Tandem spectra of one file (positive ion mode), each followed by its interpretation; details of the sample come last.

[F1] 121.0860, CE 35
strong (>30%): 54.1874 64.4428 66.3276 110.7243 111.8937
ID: Best ion formula, uncertain: C5H13O3+. A better scan would help confirm this. Some main peaks are unassigned, so the spectrum may be mixed. The spectrum may be mixed. RT 428 s.

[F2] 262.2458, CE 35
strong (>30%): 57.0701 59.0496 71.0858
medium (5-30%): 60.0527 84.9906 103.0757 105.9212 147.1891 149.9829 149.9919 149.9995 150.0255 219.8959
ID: Ion C15H33O3+, likely [M+H]+ of C15H32O3; structure open. Likely class: Organooxygen compounds. The selected precursor is its M+1 isotope peak. RT 428 s.

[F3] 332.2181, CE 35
strong (>30%): 72.0812 [C4H10N+] 74.0604 [C3H8NO+] 128.1074 [C7H14NO+] 173.1293 [C8H17N2O2+] 201.1240 [C9H17N2O3+] 233.1504 [C10H21N2O4+ (loss of C5H9NO)]
medium (5-30%): 55.0545 [C4H7+] 86.0968 [C5H12N+] 132.1023 [C6H14NO2+] 138.0917 [C8H12NO+] 187.1444 [C9H19N2O2+]
weak (<5%): 64.0319 67.0745 249.2043 279.7978 290.1468 303.6887
ID: Ion C15H30N3O5+, likely [M+H]+ of C15H29N3O5; structure open. RT 429 s.
Chance of each structure for C15H29N3O5 [M+H]+: Val-Thr-Leu, CC(C)CC(NC(=O)C(NC(=O)C(N)C(C)C)C(C)O)C(=O)O (0.16) | Val-Thr-Ile, CCC(C)C(NC(=O)C(NC(=O)C(N)C(C)C)C(C)O)C(=O)O (0.06) | not listed (0.78)

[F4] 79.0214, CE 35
strong (>30%): 63.9981 79.0216 [C2H7OS+ (precursor)]
medium (5-30%): 52.3313 58.6353 61.0109 [C2H5S+ (loss of H2O)] 62.9902 [CH3OS+ (loss of CH4)] 75.2014
ID: Dimethyl sulfoxide, C[S+](C)[O-]; C2H6OS, [M+H]+. No standard was run. RT 429 s.
Chance of each structure for C2H6OS [M+H]+: Dimethyl sulfoxide, C[S+](C)[O-] (0.91) | not listed (0.09)

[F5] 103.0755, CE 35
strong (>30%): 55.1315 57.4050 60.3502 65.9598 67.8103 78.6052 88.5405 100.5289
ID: Best ion formula, uncertain: C5H11O2+. A better scan would help confirm this. Some main peaks are unassigned, so the spectrum may be mixed. RT 430 s.

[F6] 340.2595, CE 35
strong (>30%): 96.0812 [C6H10N+] 114.0918 [C6H12NO+] 209.1656 [C12H21N2O+] 322.2503 [C18H32N3O2+ (loss of H2O)] 340.2609 [C18H34N3O3+ (precursor)]
medium (5-30%): 113.1078 [C6H13N2+] 125.0133 193.9349 219.0957 227.1761 [C12H23N2O2+] 322.0555
ID: [M+H]+ of C18H33N3O3, probably O=C1CCCCCNC(=O)CCCCCNC(=O)CCCCCN1. RT 431 s.
Chance of each structure for C18H33N3O3 [M+H]+: O=C1CCCCCNC(=O)CCCCCNC(=O)CCCCCN1 (0.73) | not listed (0.27)

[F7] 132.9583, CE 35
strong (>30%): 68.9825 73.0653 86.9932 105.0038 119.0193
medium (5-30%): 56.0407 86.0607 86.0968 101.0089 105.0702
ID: No confident match or formula. The spectrum may be mixed. RT 431 s.

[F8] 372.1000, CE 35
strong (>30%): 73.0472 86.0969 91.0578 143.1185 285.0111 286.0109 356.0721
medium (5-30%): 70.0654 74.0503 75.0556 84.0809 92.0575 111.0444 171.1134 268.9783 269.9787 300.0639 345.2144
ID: Fragments with one fitting formula: 171.1134 C8H15N2O2+, 143.1185 C7H15N2O+, 111.0444 C6H7O2+, 86.0969 C5H12N+, 84.0809 C5H10N+, 75.0556 C2H7N2O+, 70.0654 C4H8N+. Often a marker: 86.0969 (leucine or isoleucine immonium), 70.0654 (proline immonium); isomers are possible. RT 431 s.

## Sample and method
Organism: Vibrio cholerae
MS platform: Thermo Fusion Orbitrap
Strain: N16961 background
Material: bacterial cells
Method: rp pos
Sample: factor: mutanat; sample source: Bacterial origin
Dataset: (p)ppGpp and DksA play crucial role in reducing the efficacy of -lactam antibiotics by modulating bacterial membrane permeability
